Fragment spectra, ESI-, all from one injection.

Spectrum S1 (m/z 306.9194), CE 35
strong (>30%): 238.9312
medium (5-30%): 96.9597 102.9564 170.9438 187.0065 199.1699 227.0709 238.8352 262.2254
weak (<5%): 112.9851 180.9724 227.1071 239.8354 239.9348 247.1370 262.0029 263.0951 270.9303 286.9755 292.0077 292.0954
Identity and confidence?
Reads as inorganic or metal-containing ion.

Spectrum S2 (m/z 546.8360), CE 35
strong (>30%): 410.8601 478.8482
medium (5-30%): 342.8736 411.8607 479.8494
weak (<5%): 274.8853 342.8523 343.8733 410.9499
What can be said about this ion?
Reads as inorganic or metal-containing ion.

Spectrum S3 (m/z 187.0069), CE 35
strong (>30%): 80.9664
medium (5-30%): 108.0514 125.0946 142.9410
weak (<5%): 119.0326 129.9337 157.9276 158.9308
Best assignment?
Likely formula C7H8O4S ([M-H]-, ion C7H7O4S-).

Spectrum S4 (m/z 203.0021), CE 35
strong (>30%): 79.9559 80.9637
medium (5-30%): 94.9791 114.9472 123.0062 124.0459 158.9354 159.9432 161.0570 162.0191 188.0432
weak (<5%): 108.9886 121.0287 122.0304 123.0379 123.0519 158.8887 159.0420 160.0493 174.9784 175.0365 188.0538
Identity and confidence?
Best ion formula, uncertain: C7H7O5S-.

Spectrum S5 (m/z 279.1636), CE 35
strong (>30%): 96.9595 [HO4S-]
medium (5-30%): 210.8416 279.1631 [C13H27O4S- (precursor)]
weak (<5%): 142.9952 241.1454
Best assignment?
Best ion formula, uncertain: C13H27O4S-.
Possible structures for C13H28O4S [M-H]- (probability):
tridecyl hydrogen sulfate, CCCCCCCCCCCCCOS(=O)(=O)O (0.18)
10-methyldodecyl hydrogen sulfate, CCC(C)CCCCCCCCCOS(=O)(=O)O (0.11)
7-methyldodecyl hydrogen sulfate, CCCCCC(C)CCCCCCOS(=O)(=O)O (0.07)
2-methyldodecyl hydrogen sulfate, CCCCCCCCCCC(C)COS(=O)(=O)O (0.06)
4-methyldodecyl hydrogen sulfate, CCCCCCCCC(C)CCCOS(=O)(=O)O (0.05)
something else (0.53)

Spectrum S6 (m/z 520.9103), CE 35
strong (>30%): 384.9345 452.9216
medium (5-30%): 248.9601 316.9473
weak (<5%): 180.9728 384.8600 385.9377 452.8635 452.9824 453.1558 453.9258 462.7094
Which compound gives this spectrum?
Reads as inorganic or metal-containing ion.

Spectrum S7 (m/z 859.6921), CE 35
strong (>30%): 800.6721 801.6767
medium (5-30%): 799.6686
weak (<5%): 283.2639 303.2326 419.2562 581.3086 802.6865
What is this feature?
Best ion formula, uncertain: C48H96N2O8P-.

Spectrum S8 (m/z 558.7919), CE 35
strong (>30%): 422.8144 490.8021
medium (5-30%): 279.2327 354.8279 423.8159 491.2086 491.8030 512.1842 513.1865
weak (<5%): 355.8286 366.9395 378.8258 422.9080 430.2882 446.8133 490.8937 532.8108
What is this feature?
Reads as inorganic or metal-containing ion.
